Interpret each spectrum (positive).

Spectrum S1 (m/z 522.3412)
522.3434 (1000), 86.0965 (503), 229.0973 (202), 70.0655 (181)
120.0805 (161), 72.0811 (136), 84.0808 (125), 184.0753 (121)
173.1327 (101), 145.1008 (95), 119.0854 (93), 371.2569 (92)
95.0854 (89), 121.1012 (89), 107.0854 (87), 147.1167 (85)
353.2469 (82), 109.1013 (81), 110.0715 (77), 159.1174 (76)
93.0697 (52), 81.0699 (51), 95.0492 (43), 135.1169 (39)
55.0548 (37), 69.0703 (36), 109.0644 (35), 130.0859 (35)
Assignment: Tentative composition C29H48NO7+. Another ion of the same compound would help confirm this. Observed at 206 s.
Annotated peaks: 55.0548 C4H7+; 69.0703 C5H9+; 81.0699 C6H9+; 93.0697 C7H9+; 95.0492 C6H7O+; 95.0854 C7H11+; 107.0854 C8H11+; 109.0644 C7H9O+; 109.1013 C8H13+; 119.0854 C9H11+; 121.1012 C9H13+; 135.1169 C10H15+; 145.1008 C11H13+; 147.1167 C11H15+; 159.1174 C12H15+; 173.1327 C13H17+; 184.0753 C12H10NO+; 371.2569 C24H35O3+ (loss of C5H13NO4); 522.3434 C29H48NO7+ precursor

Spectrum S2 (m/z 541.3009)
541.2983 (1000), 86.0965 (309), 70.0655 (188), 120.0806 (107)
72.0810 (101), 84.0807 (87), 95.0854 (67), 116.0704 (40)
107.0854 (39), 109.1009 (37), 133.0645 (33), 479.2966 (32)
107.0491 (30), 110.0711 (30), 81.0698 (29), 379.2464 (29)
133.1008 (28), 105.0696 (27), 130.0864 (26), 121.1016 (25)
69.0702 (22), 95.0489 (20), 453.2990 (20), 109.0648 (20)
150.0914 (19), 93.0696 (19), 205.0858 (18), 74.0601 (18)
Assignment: Low-mass fragments fit 133.1008 C10H13+, 121.1016 C9H13+, 116.0704 C5H10NO2+, 109.1009 C8H13+, 107.0854 C8H11+, 105.0696 C8H9+, 95.0854 C7H11+, 93.0696 C7H9+, 86.0965 C5H12N+, 84.0807 C5H10N+, 81.0698 C6H9+, 74.0601 C3H8NO+, 72.0810 C4H10N+, 70.0655 C4H8N+, 69.0702 C5H9+. Commonly read as 86.0965 (leucine or isoleucine immonium), 84.0807 (lysine or pipecolate immonium), 70.0655 (proline immonium), though other structures fit. Observed at 207 s.

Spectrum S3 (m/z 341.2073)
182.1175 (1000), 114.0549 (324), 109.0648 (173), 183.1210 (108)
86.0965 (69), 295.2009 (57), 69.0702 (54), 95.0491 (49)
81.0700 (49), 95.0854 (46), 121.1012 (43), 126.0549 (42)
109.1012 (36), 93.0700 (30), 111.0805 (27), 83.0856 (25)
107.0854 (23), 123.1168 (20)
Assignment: Tentative composition C20H30NaO3+. Another ion of the same compound would help confirm this. Much of the strong signal is not assigned to this ion. Observed at 207 s.

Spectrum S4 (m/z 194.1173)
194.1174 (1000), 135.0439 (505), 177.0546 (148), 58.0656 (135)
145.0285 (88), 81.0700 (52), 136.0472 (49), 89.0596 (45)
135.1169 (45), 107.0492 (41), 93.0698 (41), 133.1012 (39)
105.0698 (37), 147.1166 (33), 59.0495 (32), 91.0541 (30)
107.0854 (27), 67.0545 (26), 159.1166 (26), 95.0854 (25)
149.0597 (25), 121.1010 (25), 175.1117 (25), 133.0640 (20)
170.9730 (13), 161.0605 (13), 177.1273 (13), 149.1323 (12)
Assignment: Tentative composition C11H16NO2+. Observed at 207 s.
Annotated peaks: 58.0656 C3H8N+ (loss of C8H8O2); 59.0495 C3H7O+ (loss of C8H9NO); 67.0545 C5H7+ (loss of C6H9NO2); 81.0700 C6H9+ (loss of C5H7NO2); 91.0541 C7H7+ (loss of C4H9NO2); 93.0698 C7H9+ (loss of C4H7NO2); 95.0854 C7H11+ (loss of C4H5NO2); 105.0698 C8H9+ (loss of C3H7NO2); 107.0492 C7H7O+ (loss of C4H9NO); 107.0854 C8H11+ (loss of C3H5NO2); 121.1010 C9H13+ (loss of C2H3NO2); 133.1012 C10H13+ (loss of CH3NO2); 135.0439 C8H7O2+ (loss of C3H9N); 135.1169 C10H15+ (loss of CHNO2); 149.0597 C9H9O2+ (loss of C2H7N); 194.1174 C11H16NO2+ precursor
Chance of each structure for C11H16NO2 [M]+: (4-carboxyphenyl)methyl-trimethylazanium, C[N+](C)(C)Cc1ccc(C(=O)O)cc1 (0.16); something else (0.84)

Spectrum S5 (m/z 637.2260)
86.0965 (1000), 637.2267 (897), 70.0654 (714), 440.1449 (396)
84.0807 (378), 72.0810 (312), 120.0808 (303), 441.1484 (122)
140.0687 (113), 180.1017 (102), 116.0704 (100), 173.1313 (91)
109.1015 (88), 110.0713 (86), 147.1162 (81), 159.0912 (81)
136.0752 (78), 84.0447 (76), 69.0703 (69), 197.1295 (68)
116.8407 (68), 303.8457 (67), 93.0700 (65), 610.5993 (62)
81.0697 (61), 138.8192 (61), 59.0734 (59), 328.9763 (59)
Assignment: Low-mass fragments fit 159.0912 C10H11N2+, 147.1162 C11H15+, 116.0704 C5H10NO2+, 109.1015 C8H13+, 93.0700 C7H9+, 86.0965 C5H12N+, 84.0807 C5H10N+, 84.0447 C4H6NO+, 81.0697 C6H9+, 72.0810 C4H10N+, 70.0654 C4H8N+, 69.0703 C5H9+. Commonly read as 86.0965 (leucine or isoleucine immonium), 84.0807 (lysine or pipecolate immonium), 70.0654 (proline immonium), though other structures fit. Observed at 208 s.

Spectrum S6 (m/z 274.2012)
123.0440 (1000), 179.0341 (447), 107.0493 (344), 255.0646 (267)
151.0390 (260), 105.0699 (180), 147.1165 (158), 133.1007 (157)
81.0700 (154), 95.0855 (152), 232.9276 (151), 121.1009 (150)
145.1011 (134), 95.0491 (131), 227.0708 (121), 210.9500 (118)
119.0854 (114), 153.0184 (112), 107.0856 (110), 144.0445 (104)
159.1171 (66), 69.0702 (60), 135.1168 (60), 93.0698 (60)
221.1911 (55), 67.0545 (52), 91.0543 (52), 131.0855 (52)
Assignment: Ion formula C14H28NO4+; adduct and structure open. This scan alone may not settle the call. Observed at 209 s.
Annotated peaks: 67.0545 C5H7+; 69.0702 C5H9+; 81.0700 C6H9+ (loss of C8H19NO4); 91.0543 C7H7+ (loss of C7H21NO4); 93.0698 C7H9+ (loss of C7H19NO4); 95.0491 C6H7O+ (loss of C8H21NO3); 95.0855 C7H11+ (loss of C7H17NO4); 105.0699 C8H9+ (loss of C6H19NO4); 107.0493 C7H7O+ (loss of C7H21NO3); 107.0856 C8H11+ (loss of C6H17NO4); 119.0854 C9H11+ (loss of C5H17NO4); 121.1009 C9H13+ (loss of C5H15NO4); 123.0440 C7H7O2+ (loss of C7H21NO2); 131.0855 C10H11+ (loss of C4H17NO4); 133.1007 C10H13+ (loss of C4H15NO4); 135.1168 C10H15+ (loss of C4H13NO4); 145.1011 C11H13+ (loss of C3H15NO4); 147.1165 C11H15+ (loss of C3H13NO4); 159.1171 C12H15+ (loss of C2H13NO4)

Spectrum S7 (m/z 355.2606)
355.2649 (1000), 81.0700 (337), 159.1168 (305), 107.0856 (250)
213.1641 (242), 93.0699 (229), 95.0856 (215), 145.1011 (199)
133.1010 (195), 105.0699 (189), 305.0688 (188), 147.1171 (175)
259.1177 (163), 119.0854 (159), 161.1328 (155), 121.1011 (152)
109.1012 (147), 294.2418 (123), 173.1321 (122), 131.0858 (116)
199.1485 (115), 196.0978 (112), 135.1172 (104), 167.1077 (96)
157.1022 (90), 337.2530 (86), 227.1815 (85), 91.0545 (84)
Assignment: Low-mass fragments fit 173.1321 C13H17+, 161.1328 C12H17+, 159.1168 C12H15+, 147.1171 C11H15+, 145.1011 C11H13+, 135.1172 C10H15+, 133.1010 C10H13+, 131.0858 C10H11+, 121.1011 C9H13+, 119.0854 C9H11+, 109.1012 C8H13+, 107.0856 C8H11+, 105.0699 C8H9+, 95.0856 C7H11+, 93.0699 C7H9+, 91.0545 C7H7+, 81.0700 C6H9+. Commonly read as 91.0545 (benzyl or tropylium), though other structures fit. Candidate ion formulas, none certain: C19H35N2O4+ (score 0.09, explains 86%). Observed at 209 s.

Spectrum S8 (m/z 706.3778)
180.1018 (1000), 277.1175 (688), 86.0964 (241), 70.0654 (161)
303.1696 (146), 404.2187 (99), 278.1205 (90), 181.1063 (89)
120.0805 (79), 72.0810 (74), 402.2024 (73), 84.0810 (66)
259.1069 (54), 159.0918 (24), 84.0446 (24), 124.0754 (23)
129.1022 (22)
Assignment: Low-mass fragments fit 86.0964 C5H12N+, 84.0810 C5H10N+, 72.0810 C4H10N+, 70.0654 C4H8N+. Commonly read as 86.0964 (leucine or isoleucine immonium), 70.0654 (proline immonium), though other structures fit. Observed at 209 s.

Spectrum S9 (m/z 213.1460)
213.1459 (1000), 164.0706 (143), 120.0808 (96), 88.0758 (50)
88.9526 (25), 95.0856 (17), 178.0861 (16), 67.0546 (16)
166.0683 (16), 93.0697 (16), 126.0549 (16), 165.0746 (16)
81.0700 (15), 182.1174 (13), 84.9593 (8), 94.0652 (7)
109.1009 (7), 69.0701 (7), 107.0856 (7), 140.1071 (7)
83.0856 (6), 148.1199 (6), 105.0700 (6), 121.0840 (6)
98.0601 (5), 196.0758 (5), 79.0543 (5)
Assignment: No annotation. Observed at 210 s.

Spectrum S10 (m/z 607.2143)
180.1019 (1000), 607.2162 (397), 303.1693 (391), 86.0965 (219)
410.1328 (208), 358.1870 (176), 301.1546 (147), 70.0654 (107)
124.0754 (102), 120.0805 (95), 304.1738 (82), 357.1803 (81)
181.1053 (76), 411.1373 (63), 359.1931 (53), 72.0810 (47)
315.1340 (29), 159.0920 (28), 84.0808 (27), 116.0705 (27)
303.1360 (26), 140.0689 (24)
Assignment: Low-mass fragments fit 86.0965 C5H12N+, 70.0654 C4H8N+. Commonly read as 86.0965 (leucine or isoleucine immonium), though other structures fit. Observed at 210 s.

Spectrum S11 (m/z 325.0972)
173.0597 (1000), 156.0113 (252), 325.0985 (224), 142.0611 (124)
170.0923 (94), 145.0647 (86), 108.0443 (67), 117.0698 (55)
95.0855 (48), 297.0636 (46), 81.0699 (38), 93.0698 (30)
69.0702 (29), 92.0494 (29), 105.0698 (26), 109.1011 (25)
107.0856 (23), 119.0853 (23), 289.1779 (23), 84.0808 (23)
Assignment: Likely formula C13H16N4O4S ([M+H]+, ion C13H17N4O4S+). Observed at 210 s.
Annotated peaks: 95.0855 C7H11+; 108.0443 C6H6NO+; 117.0698 C9H9+; 142.0611 C5H8N3O2+ (loss of C8H9NO2S); 145.0647 C10H9O+ (loss of C3H8N4O3S); 156.0113 C6H6NO2S+ (loss of C7H11N3O2); 170.0923 C7H12N3O2+ (loss of C6H5NO2S); 173.0597 C11H9O2+ (loss of C2H8N4O2S); 297.0636 C11H13N4O4S+ (loss of C2H4); 325.0985 C13H17N4O4S+ precursor

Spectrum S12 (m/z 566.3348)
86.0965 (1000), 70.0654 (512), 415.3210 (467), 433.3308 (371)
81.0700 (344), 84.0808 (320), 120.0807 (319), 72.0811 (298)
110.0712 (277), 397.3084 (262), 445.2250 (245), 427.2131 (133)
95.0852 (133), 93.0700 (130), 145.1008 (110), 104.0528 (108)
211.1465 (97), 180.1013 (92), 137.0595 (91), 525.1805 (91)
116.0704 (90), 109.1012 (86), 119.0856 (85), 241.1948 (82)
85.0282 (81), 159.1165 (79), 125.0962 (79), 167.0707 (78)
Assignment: Tentative composition C27H52NO9S+. This scan alone may not settle the call. Observed at 211 s.
Annotated peaks: 81.0700 C6H9+; 85.0282 C4H5O2+; 93.0700 C7H9+; 95.0852 C7H11+; 109.1012 C8H13+; 119.0856 C9H11+; 125.0962 C8H13O+; 137.0595 C8H9O2+; 145.1008 C11H13+; 159.1165 C12H15+; 167.0707 C9H11O3+; 180.1013 C10H14NO2+; 241.1948 C18H25+; 415.3210 C24H47O3S+ (loss of C3H5NO6)

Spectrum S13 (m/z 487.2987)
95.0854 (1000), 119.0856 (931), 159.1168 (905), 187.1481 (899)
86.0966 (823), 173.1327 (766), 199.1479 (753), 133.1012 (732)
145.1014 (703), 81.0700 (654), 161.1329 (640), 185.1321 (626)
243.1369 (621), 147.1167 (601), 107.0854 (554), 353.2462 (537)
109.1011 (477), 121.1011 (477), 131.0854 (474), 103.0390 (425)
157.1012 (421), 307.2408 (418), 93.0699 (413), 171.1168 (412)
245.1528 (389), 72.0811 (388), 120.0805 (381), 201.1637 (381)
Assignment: Low-mass fragments fit 173.1327 C13H17+, 171.1168 C13H15+, 161.1329 C12H17+, 159.1168 C12H15+, 157.1012 C12H13+, 147.1167 C11H15+, 145.1014 C11H13+, 133.1012 C10H13+, 131.0854 C10H11+, 121.1011 C9H13+, 119.0856 C9H11+, 109.1011 C8H13+, 107.0854 C8H11+, 103.0390 C4H7O3+, 95.0854 C7H11+, 93.0699 C7H9+, 86.0966 C5H12N+, 81.0700 C6H9+, 72.0811 C4H10N+. Commonly read as 86.0966 (leucine or isoleucine immonium), though other structures fit. Candidate ion formulas, none certain: C28H43N2O3S+ (score 0.21, explains 100%). Observed at 211 s.

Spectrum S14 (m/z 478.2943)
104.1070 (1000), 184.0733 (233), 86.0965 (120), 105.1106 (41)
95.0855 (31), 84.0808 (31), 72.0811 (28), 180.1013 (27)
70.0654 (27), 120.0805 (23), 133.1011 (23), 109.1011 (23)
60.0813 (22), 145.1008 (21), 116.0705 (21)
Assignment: Likely formula C23H44NO7P ([M+H]+, ion C23H45NO7P+). Observed at 211 s.
Annotated peaks: 86.0965 C5H12N+; 104.1070 C5H14NO+; 184.0733 C5H15NO4P+

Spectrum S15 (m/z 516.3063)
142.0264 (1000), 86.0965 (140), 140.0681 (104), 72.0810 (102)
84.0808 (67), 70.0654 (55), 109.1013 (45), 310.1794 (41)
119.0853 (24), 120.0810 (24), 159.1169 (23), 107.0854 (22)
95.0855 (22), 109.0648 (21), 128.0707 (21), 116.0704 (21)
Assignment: Tentative composition C26H47NO7P+. This scan alone may not settle the call. Observed at 212 s.
Annotated peaks: 70.0654 C4H8N+; 72.0810 C4H10N+; 84.0808 C5H10N+; 86.0965 C5H12N+; 109.1013 C8H13+; 142.0264 C2H9NO4P+; 310.1794 C13H29NO5P+
Chance of each structure for C26H46NO7P [M+H]+: AKML C, CC1CCCC=CCCCCCCCCC(O)CC=CC(OP(=O)(O)OCCN)CC=CC(=O)O1 (0.11); something else (0.89)

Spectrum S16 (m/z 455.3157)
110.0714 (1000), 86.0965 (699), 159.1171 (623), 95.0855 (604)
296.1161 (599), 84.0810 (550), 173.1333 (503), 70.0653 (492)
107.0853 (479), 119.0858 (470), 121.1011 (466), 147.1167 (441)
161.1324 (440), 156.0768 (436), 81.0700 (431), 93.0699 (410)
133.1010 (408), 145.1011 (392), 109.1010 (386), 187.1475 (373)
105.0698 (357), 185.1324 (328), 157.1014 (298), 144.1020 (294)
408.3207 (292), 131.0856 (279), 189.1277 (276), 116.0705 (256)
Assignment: Low-mass fragments fit 173.1333 C13H17+, 161.1324 C12H17+, 159.1171 C12H15+, 157.1014 C12H13+, 147.1167 C11H15+, 145.1011 C11H13+, 133.1010 C10H13+, 131.0856 C10H11+, 121.1011 C9H13+, 119.0858 C9H11+, 116.0705 C5H10NO2+, 109.1010 C8H13+, 107.0853 C8H11+, 105.0698 C8H9+, 95.0855 C7H11+, 93.0699 C7H9+, 86.0965 C5H12N+, 84.0810 C5H10N+, 81.0700 C6H9+, 70.0653 C4H8N+. Commonly read as 86.0965 (leucine or isoleucine immonium), 84.0810 (lysine or pipecolate immonium), 70.0653 (proline immonium), though other structures fit. Candidate ion formulas, none certain: C30H39N4+ (score 0.10, explains 90%). Observed at 212 s.

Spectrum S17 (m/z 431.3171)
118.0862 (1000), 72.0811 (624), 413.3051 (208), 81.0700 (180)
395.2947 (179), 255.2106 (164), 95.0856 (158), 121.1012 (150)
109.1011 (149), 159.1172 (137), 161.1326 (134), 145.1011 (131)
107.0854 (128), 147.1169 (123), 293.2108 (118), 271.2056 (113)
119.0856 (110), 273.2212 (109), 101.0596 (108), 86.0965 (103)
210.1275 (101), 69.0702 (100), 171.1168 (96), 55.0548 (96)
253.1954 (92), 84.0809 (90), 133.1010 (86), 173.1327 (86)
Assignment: Precursor loses H2O to 413.3051, 2 H2O to 395.2947. Low-mass fragments fit 173.1327 C13H17+, 171.1168 C13H15+, 161.1326 C12H17+, 159.1172 C12H15+, 147.1169 C11H15+, 145.1011 C11H13+, 133.1010 C10H13+, 121.1012 C9H13+, 119.0856 C9H11+, 118.0862 C5H12NO2+, 109.1011 C8H13+, 107.0854 C8H11+, 95.0856 C7H11+, 86.0965 C5H12N+, 84.0809 C5H10N+, 81.0700 C6H9+, 72.0811 C4H10N+, 69.0702 C5H9+, 55.0548 C4H7+. Observed at 213 s.

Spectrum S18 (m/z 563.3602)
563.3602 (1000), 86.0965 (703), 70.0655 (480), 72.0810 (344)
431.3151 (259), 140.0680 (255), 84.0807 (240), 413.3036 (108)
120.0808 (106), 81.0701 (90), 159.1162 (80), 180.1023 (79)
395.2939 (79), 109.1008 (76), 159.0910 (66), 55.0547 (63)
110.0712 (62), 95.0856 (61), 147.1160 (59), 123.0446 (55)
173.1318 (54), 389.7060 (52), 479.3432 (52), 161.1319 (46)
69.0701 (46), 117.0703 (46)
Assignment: Low-mass fragments fit 161.1319 C12H17+, 159.1162 C12H15+, 159.0910 C10H11N2+, 123.0446 C7H7O2+, 117.0703 C9H9+, 109.1008 C8H13+, 95.0856 C7H11+, 86.0965 C5H12N+, 84.0807 C5H10N+, 81.0701 C6H9+, 72.0810 C4H10N+, 70.0655 C4H8N+, 69.0701 C5H9+, 55.0547 C4H7+. Commonly read as 86.0965 (leucine or isoleucine immonium), 84.0807 (lysine or pipecolate immonium), 70.0655 (proline immonium), though other structures fit. Observed at 213 s.

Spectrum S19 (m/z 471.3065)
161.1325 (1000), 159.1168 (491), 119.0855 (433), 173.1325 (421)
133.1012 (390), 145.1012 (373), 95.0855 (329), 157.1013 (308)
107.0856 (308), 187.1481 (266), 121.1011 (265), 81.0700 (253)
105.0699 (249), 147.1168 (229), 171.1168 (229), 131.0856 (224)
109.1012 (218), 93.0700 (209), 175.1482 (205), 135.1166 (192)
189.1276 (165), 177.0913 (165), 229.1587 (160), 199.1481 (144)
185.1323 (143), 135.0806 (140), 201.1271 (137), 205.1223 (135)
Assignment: Low-mass fragments fit 173.1325 C13H17+, 171.1168 C13H15+, 161.1325 C12H17+, 159.1168 C12H15+, 157.1013 C12H13+, 147.1168 C11H15+, 145.1012 C11H13+, 135.1166 C10H15+, 133.1012 C10H13+, 131.0856 C10H11+, 121.1011 C9H13+, 119.0855 C9H11+, 109.1012 C8H13+, 107.0856 C8H11+, 105.0699 C8H9+, 95.0855 C7H11+, 93.0700 C7H9+, 81.0700 C6H9+. Candidate ion formulas, none certain: C24H43N2O7+ (score 0.12, explains 100%). Observed at 213 s.

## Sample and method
Source: Mus musculus
Instrument: Q Exactive
Preparation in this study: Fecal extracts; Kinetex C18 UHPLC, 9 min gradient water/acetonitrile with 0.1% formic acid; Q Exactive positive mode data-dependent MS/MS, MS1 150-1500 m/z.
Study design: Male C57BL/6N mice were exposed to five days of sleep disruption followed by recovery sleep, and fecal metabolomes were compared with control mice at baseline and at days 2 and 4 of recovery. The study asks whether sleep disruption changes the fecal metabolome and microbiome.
Strain: C57BL/6N
Material: feces
Method: C18 UHPLC, Q Exactive, positive mode
Dataset: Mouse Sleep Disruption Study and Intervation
